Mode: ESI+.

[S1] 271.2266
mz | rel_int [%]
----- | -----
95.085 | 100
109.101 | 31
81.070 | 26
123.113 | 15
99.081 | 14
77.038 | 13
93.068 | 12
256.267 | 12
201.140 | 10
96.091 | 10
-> Tentative composition C16H31O3+. Estimated probability 0.87. RT 6.3 min.
Assigned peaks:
- 77.038 = C6H5+
- 81.070 = C6H9+
- 95.085 = C7H11+
- 99.081 = C6H11O+
- 109.101 = C8H13+

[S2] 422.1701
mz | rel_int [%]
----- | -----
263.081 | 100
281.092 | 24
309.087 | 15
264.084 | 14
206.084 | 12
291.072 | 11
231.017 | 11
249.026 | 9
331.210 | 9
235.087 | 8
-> C23H24N3O5+; most likely C23H23N3O5 as [M+H]+. No structure assigned. Estimated probability 0.80. RT 5.5 min.
Assigned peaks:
- 206.084 = C14H10N2+•
- 235.087 = C15H11N2O+
- 263.081 = C16H11N2O2+
- 281.092 = C16H13N2O3+
- 309.087 = C17H13N2O4+

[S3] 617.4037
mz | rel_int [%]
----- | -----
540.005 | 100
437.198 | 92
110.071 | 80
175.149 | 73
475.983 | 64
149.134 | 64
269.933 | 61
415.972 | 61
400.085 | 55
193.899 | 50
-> Tentative composition C36H57O8+. Much of the strong signal is not assigned to this ion. RT 5.8 min.

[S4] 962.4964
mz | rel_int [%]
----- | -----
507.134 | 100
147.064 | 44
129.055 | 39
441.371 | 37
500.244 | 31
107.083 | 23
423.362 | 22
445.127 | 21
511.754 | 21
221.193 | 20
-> Tentative composition C46H76NO20+. Estimated probability 0.87. RT 5.4 min.
Assigned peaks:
- 129.055 = C6H9O3+
- 147.064 = C6H11O4+
- 423.362 = C30H47O+
- 441.371 = C30H49O2+
- 445.127 = C26H21O7+
- 500.244 = C31H34NO5+

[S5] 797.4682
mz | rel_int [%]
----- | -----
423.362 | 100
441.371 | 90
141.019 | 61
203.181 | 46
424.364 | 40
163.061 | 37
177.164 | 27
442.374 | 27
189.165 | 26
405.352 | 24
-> Tentatively Soyasaponin III, CC1(C)CC(O)C2(C)CCC3(C)C(=CCC4C5(C)CCC(OC6OC(C(=O)O)C(O)C(O)C6OC6OC(CO)C(O)C(O)C6O)C(C)(CO)C5CCC43C)C2C1 or a related isomer (C42H68O14, [M+H]+). Estimated probability 0.67. RT 5.5 min.
Assigned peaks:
- 177.164 = C13H21+
- 189.165 = C14H21+
- 405.352 = C30H45+
- 423.362 = C30H47O+
- 441.371 = C30H49O2+
Possible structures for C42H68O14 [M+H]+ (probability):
- Soyasaponin III, CC1(C)CC(O)C2(C)CCC3(C)C(=CCC4C5(C)CCC(OC6OC(C(=O)O)C(O)C(O)C6OC6OC(CO)C(O)C(O)C6O)C(C)(CO)C5CCC43C)C2C1, p=67%
- CC1(C)CC2C3=CCC4C5(C)CCC(OC6OC(C(=O)O)C(O)C(O)C6OC6OC(CO)C(O)C(O)C6O)C(C)(CO)C5CCC4(C)C3(C)CCC2(C)CC1O, p=7%
- other, p=26%

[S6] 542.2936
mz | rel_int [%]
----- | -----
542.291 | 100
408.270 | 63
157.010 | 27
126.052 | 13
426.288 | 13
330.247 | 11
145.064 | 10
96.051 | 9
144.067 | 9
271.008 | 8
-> Composition C25H45NNaO10+; not identified further. Another ion of the same compound would help confirm this. RT 5.9 min.

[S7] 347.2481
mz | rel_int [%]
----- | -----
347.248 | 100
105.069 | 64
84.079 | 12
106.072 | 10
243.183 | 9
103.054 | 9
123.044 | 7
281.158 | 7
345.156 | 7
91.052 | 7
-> Tentative composition C24H31N2+. Estimated probability 0.60. RT 5.7 min.
Assigned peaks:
- 103.054 = C8H7+
- 105.069 = C8H9+
- 347.248 = precursor

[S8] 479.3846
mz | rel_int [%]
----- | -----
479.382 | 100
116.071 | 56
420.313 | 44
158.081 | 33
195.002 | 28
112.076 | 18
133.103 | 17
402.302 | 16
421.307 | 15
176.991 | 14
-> By mass alone: 116.071 C5H10NO2+, 112.076 C6H10NO+. No formula scored well. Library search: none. RT 6.0 min.

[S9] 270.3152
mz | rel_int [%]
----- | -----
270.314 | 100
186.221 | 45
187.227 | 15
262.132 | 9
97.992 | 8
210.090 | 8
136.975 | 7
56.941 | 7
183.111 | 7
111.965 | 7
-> Composition C18H40N+; not identified further. RT 6.1 min.

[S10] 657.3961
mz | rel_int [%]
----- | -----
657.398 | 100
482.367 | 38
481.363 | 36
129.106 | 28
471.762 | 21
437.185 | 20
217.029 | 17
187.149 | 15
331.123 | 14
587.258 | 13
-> Tentative composition C36H58NaO9+. This scan alone may not settle the call. Much of the strong signal is not assigned to this ion. RT 5.8 min.

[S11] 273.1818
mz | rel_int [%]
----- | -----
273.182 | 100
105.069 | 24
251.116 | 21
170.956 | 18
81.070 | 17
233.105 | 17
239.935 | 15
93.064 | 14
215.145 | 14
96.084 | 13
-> Composition C16H26NaO2+; not identified further. Another ion of the same compound would help confirm this. Much of the strong signal is not assigned to this ion. RT 5.6 min.

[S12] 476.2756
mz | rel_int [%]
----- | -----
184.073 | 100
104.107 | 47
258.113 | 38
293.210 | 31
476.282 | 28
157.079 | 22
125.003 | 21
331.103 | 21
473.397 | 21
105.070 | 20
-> Tentative composition C21H44NNaO7P+. RT 5.3 min.

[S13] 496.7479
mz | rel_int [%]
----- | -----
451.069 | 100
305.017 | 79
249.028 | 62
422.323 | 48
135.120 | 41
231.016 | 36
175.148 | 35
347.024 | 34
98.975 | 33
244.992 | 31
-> No formula scored well. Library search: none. RT 5.5 min.

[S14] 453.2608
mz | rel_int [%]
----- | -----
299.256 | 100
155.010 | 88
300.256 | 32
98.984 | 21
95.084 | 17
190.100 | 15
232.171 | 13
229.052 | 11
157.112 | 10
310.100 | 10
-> Tentative composition C21H42O8P+. Estimated probability 0.61. RT 6.3 min.
Assigned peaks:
- 98.984 = H4O4P+
- 155.010 = C3H8O5P+
- 299.256 = C18H35O3+

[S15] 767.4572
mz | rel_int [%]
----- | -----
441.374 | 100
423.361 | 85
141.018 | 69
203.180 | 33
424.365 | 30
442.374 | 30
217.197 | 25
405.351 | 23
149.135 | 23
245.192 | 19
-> Tentative composition C41H67O13+. This scan alone may not settle the call. Estimated probability 0.79. RT 5.5 min.
Assigned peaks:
- 141.018 = C6H5O4+
- 203.180 = C15H23+
- 405.351 = C30H45+
- 423.361 = C30H47O+
- 441.374 = C30H49O2+

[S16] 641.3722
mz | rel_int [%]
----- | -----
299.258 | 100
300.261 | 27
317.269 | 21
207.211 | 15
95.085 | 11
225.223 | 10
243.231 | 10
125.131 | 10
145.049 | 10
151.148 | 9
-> Tentative composition C30H57O14+. RT 6.1 min.
Assigned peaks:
- 95.085 = C7H11+
- 145.049 = C6H9O4+
- 151.148 = C11H19+
- 207.211 = C15H27+
- 243.231 = C15H31O2+
- 299.258 = C18H35O3+
- 317.269 = C18H37O4+

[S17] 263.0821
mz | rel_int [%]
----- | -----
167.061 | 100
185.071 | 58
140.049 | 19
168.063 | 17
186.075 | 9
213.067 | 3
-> Tentatively furan-2-yl(9H-pyrido[3,4-b]indol-1-yl)methanone, O=C(c1ccco1)c1nccc2c1[nH]c1ccccc12 (C16H10N2O2, [M+H]+). Estimated probability 0.66. RT 5.9 min.
Assigned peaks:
- 140.049 = C10H6N+
- 167.061 = C11H7N2+ (loss of C5H4O2)
Possible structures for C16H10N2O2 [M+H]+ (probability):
- furan-2-yl(9H-pyrido[3,4-b]indol-1-yl)methanone, O=C(c1ccco1)c1nccc2c1[nH]c1ccccc12, p=66%
- furan-2-yl(pyrrolo[1,2-a]quinoxalin-4-yl)methanone, O=C(c1ccco1)c1nc2ccccc2n2cccc12, p=3%
- other, p=31%

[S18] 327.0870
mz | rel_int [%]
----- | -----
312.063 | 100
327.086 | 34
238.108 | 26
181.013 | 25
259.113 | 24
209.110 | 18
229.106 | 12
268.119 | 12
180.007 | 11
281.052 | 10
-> Tentative composition C18H15O6+. Estimated probability 0.87. RT 5.4 min.
Assigned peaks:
- 181.013 = C8H5O5+
- 312.063 = C17H12O6+•
- 327.086 = precursor

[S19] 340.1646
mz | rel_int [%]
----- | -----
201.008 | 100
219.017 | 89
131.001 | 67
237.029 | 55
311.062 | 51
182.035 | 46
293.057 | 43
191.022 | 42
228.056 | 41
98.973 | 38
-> Probably not a sample metabolite as such: calcium adduct ion, CaC12H30NO7+. Estimated probability 0.55. RT 6.1 min.

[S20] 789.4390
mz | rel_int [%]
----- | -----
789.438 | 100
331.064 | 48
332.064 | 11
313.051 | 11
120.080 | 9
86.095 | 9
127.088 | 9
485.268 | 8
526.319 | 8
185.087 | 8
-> By mass alone: 120.080 C8H10N+. No formula scored well. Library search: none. RT 5.5 min.

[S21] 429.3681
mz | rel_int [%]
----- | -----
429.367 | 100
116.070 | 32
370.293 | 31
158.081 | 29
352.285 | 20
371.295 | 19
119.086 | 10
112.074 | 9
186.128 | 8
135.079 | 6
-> Losses from the precursor: C3H9N to 370.293. By mass alone: 116.070 C5H10NO2+. Formula candidates: C24H49N2O4+, score 0.30. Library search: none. RT 5.9 min.

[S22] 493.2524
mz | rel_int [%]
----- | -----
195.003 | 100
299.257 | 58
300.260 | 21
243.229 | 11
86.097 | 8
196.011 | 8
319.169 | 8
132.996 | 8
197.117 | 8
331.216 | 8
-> Tentatively the lipid LPG 15:0 (C21H43O9P, [M+Na]+). Estimated probability 0.58. RT 6.2 min.
Assigned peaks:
- 195.003 = C3H9NaO6P+
- 197.117 = C11H17O3+
- 299.257 = C18H35O3+

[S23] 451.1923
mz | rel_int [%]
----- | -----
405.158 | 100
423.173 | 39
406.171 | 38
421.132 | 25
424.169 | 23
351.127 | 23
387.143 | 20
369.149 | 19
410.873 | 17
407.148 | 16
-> Losses from the precursor: CH3NO to 406.171. No formula scored well. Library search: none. RT 6.4 min.

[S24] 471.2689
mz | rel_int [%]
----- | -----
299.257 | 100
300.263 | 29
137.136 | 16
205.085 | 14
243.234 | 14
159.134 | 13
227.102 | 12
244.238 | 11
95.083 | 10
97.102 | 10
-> Tentative composition C21H44O9P+. This scan alone may not settle the call. RT 6.2 min.

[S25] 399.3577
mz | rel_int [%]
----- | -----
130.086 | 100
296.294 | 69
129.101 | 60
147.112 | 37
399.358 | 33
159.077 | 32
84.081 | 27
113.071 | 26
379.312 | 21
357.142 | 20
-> C23H47N2O3+; most likely C23H46N2O3 as [M+H]+. No structure assigned. Estimated probability 0.79. RT 6.4 min.
Assigned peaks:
- 84.081 = C5H10N+
- 113.071 = C5H9N2O+
- 129.101 = C6H13N2O+
- 130.086 = C6H12NO2+
- 147.112 = C6H15N2O2+
- 159.077 = C6H11N2O3+
- 296.294 = C19H38NO+
- 399.358 = precursor

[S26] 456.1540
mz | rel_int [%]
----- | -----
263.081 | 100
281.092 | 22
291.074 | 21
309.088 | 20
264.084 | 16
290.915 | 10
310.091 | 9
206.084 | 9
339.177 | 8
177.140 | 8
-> C26H22N3O5+; most likely C26H21N3O5 as [M+H]+. No structure assigned. This scan alone may not settle the call. Estimated probability 0.77. RT 5.4 min.
Assigned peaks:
- 263.081 = C16H11N2O2+
- 281.092 = C16H13N2O3+
- 309.088 = C17H13N2O4+
Possible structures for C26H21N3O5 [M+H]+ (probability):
- O=C(NC(Cc1ccccc1)C(=O)O)c1cc2c([nH]c3ccccc32)c(-c2ccc(CO)o2)n1 (in silico), p=17%
- other, p=83%

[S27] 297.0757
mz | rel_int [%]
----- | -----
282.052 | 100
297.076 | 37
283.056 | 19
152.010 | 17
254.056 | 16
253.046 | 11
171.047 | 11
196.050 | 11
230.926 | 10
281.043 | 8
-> C17H13O5+; most likely C17H12O5 as [M+H]+. No structure assigned. Estimated probability 0.82. RT 5.3 min.
Assigned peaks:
- 152.010 = C7H4O4+•
- 254.056 = C15H10O4+•
- 281.043 = C16H9O5+ (loss of CH4)
- 282.052 = C16H10O5+•
- 297.076 = precursor

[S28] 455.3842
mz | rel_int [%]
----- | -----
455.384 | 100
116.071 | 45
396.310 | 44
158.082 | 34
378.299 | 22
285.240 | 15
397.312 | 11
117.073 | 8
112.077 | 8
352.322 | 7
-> Tentative composition C26H51N2O4+. This scan alone may not settle the call. Estimated probability 0.71. RT 6.0 min.
Assigned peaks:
- 116.071 = C5H10NO2+
- 352.322 = C22H42NO2+
- 378.299 = C23H40NO3+ (loss of C3H11NO)
- 396.310 = C23H42NO4+ (loss of C3H9N)
- 455.384 = precursor

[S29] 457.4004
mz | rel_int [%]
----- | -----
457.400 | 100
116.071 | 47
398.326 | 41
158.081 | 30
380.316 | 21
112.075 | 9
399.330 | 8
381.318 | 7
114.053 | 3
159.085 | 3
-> Losses from the precursor: C3H9N to 398.326. By mass alone: 158.081 C7H12NO3+, 116.071 C5H10NO2+. Formula candidates: C26H53N2O4+, score 0.47. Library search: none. RT 6.4 min.

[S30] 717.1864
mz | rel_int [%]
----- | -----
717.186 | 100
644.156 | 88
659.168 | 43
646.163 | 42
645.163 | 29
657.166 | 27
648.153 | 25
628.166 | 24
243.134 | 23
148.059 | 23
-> Losses from the precursor: C2H4O2 to 657.166. No formula scored well. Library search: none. RT 5.4 min.

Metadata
The study covers: Staphylococcus aureus, Staphylococcus haemolyticus, Acinetobacter pittii, Pantoea conspicua
Instrument: maXis
Sample metadata: material: bacterial isolate extract; extract: 50% methanol; method: C18 reversed phase, positive mode, maXis Impact
Project: Metabolome vs Metagenome Project
MassIVE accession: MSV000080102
